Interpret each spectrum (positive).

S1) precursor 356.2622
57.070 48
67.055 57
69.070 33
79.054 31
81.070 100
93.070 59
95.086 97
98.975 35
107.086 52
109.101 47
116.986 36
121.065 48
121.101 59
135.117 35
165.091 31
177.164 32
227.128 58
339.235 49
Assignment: Losses from the precursor: NH3 to 339.235. Low-mass fragments fit 135.117 C10H15+, 121.101 C9H13+, 121.065 C8H9O+, 109.101 C8H13+, 107.086 C8H11+, 95.086 C7H11+, 93.070 C7H9+, 81.070 C6H9+, 79.054 C6H7+, 69.070 C5H9+, 67.055 C5H7+, 57.070 C4H9+. tR 382 s.

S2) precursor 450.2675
67.055 37 C5H7+
79.054 30 C6H7+
81.070 37 C6H9+
89.060 39
91.054 42 C7H7+
93.070 31 C7H9+
95.086 38 C7H11+
105.070 34 C8H9+
116.071 31 C5H10NO2+
117.070 31 C9H9+
119.086 32 C9H11+
122.027 56 C3H8NO2S+
129.070 21 C10H9+
131.085 32 C10H11+
132.011 100 C4H6NO2S+
133.101 21
137.096 33 C9H13O+
450.268 59 C25H40NO4S+ precursor
Assignment: Best ion formula, uncertain: C25H40NO4S+. This scan alone may not settle the call. tR 368 s.

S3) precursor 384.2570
55.055 21 C4H7+
67.055 58 C5H7+
69.070 41 C5H9+
76.022 23 C2H6NS+
81.070 100 C6H9+
83.086 55 C6H11+
93.070 25 C7H9+
95.086 96 C7H11+
97.101 39 C7H13+
107.086 21 C8H11+
109.101 70 C8H13+
121.101 33 C9H13+
123.117 31 C9H15+
133.101 26
135.117 22 C10H15+
245.226 26 C18H29+
263.237 100 C18H31O+
384.256 38 C21H38NO3S+ precursor
Assignment: Likely formula C21H37NO3S ([M+H]+, ion C21H38NO3S+). tR 450 s.

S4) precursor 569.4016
59.050 2 C3H7O+
59.988 1
67.931 1
89.060 1
133.087 1
201.099 1
227.201 12 C14H27O2+
275.110 18 C10H20NaO7+
334.813 1
337.328 1
511.394 1
541.559 1
569.402 100 C30H58NaO8+ precursor
Assignment: Best ion formula, uncertain: C30H58NaO8+. Another ion of the same compound would help confirm this. tR 541 s.

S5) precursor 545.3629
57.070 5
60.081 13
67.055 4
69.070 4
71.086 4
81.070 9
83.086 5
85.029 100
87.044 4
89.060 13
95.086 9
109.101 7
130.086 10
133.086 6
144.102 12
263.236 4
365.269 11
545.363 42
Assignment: Tentative formulas, best first: C28H53N2O6S+ (100% of fragment height). Low-mass fragments fit 144.102 C7H14NO2+, 130.086 C6H12NO2+, 109.101 C8H13+, 95.086 C7H11+, 89.060 C4H9O2+, 85.029 C4H5O2+, 81.070 C6H9+, 60.081 C3H10N+. Often a marker: 85.029 (the acylcarnitine marker); isomers are possible. tR 364 s.

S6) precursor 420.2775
60.081 9 C3H10N+
67.055 9 C5H7+
81.070 13 C6H9+
85.028 100 C4H5O2+
93.070 5 C7H9+
95.085 14 C7H11+
109.101 8 C8H13+
120.011 9 C3H6NO2S+
121.101 5 C9H13+
122.027 7 C3H8NO2S+
135.117 5 C10H15+
160.043 5 C6H10NO2S+
179.037 21 C6H11O4S+
196.064 14 C6H14NO4S+
312.253 6 C18H34NO3+
344.226 11 C18H34NO3S+ loss of C3H8O2
397.172 5
415.182 16
Assignment: Best ion formula, uncertain: C21H42NO5S+. tR 381 s.
Structure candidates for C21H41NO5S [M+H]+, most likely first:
  15% CCCCCCCCCCCCCCC(=O)NC(CSCC(O)CO)C(=O)O (in silico)
  85% not listed

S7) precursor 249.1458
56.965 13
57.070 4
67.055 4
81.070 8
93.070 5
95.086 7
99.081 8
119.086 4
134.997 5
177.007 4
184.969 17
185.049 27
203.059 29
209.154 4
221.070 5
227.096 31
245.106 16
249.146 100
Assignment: The ion is C13H22NaO3+. Another ion of the same compound would help confirm this. Some main peaks are unassigned, so the spectrum may be mixed. tR 337 s.

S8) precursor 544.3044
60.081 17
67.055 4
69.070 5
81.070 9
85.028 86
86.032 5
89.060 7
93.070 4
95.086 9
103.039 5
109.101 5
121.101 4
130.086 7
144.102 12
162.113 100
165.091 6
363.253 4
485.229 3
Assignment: Tentative formulas, best first: C34H42NO5+ (93% of fragment height). Low-mass fragments fit 162.113 C7H16NO3+, 144.102 C7H14NO2+, 130.086 C6H12NO2+, 95.086 C7H11+, 89.060 C4H9O2+, 85.028 C4H5O2+, 81.070 C6H9+, 60.081 C3H10N+. Often a marker: 85.028 (the acylcarnitine marker); isomers are possible. tR 337 s.

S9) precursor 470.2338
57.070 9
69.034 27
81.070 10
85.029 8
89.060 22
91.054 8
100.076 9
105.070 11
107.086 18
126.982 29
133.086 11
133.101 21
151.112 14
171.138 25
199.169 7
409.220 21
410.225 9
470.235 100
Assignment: Low-mass fragments fit 171.138 C10H19O2+, 151.112 C10H15O+, 107.086 C8H11+, 105.070 C8H9+, 100.076 C5H10NO+, 91.054 C7H7+, 89.060 C4H9O2+, 85.029 C4H5O2+, 81.070 C6H9+, 69.034 C4H5O+, 57.070 C4H9+. Often a marker: 91.054 (benzyl or tropylium), 89.060 (polyethylene glycol unit); isomers are possible. tR 352 s.

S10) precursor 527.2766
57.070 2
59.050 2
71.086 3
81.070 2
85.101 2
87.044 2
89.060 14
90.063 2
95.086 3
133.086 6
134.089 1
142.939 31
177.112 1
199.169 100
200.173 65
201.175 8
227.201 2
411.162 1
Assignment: Low-mass fragments fit 89.060 C4H9O2+. tR 354 s.

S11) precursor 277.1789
57.070 16 C4H9+
69.070 2
71.085 2
81.070 3
93.070 3
95.086 3
98.975 2
116.986 3
121.101 2
134.997 3
135.116 2
171.138 3
177.127 2
179.107 12 C11H15O2+ loss of C6H10O
219.138 2
235.169 100 C15H23O2+ loss of C2H2O
236.173 7
277.180 84 C17H25O3+ precursor
Assignment: Likely formula C17H24O3 ([M+H]+, ion C17H25O3+). tR 385 s.
Structure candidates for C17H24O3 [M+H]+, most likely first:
  38% (2,6-ditert-butyl-4-formylphenyl) acetate, CC(=O)Oc1c(C(C)(C)C)cc(C=O)cc1C(C)(C)C
  5% (2,4-ditert-butyl-6-formylphenyl) acetate, CC(=O)Oc1c(C=O)cc(C(C)(C)C)cc1C(C)(C)C
  3% (3,6-ditert-butyl-2-formylphenyl) acetate, CC(=O)Oc1c(C(C)(C)C)ccc(C(C)(C)C)c1C=O
  3% CC(=O)OC=C1C=C(C(C)(C)C)C(=O)C(C(C)(C)C)=C1
  51% not listed

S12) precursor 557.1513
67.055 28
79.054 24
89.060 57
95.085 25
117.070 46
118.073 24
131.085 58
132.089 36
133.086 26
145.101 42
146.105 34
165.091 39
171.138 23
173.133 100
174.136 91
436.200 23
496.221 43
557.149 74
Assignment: Low-mass fragments fit 173.133 C13H17+, 171.138 C10H19O2+, 145.101 C11H13+, 131.085 C10H11+, 117.070 C9H9+, 95.085 C7H11+, 89.060 C4H9O2+, 79.054 C6H7+, 67.055 C5H7+. Often a marker: 89.060 (polyethylene glycol unit); isomers are possible. tR 324 s.

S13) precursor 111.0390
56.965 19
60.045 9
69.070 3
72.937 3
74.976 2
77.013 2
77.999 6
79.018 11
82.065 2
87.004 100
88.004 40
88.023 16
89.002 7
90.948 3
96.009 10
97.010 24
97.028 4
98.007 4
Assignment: Low-mass fragments fit 60.045 C2H6NO+. tR 437 s.

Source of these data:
Source: Homo sapiens
Instrument: Q Exactive
Study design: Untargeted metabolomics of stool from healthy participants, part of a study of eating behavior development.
Clinical group: healthy
Extract: ethanol-water (9:1)
Material: stool
Method: C18 RP-UHPLC, Q Exactive, positive mode
Study: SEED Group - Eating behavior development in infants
